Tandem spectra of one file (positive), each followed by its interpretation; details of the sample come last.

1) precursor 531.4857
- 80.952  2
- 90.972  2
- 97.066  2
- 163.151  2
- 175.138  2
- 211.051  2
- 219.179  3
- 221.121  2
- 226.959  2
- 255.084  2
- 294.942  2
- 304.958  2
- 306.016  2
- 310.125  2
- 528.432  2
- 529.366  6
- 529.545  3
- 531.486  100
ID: Tentative composition C32H64N2NaO2+. Another ion of the same compound would help confirm this. It comes off at 581 s.

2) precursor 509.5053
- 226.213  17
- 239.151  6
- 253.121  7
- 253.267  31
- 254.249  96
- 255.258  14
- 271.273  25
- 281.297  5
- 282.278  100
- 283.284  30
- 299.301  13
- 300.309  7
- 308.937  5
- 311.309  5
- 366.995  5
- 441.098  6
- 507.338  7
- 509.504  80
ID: Tentative composition C32H65N2O2+. A better scan would help confirm this. It comes off at 581 s.
Fragment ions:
  254.249 = C16H32NO+
  271.273 = C16H35N2O+
  282.278 = C18H36NO+
  509.504 = C32H65N2O2+ precursor

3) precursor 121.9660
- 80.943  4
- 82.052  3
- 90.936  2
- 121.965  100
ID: Likely inorganic or metal-containing ion. A better scan would help confirm this. It comes off at 581 s.

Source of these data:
Mass spectrometer: maXis
Study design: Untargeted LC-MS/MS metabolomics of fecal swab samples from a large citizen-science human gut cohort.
Run type: blank
Data set: AmericanGut3K dataset
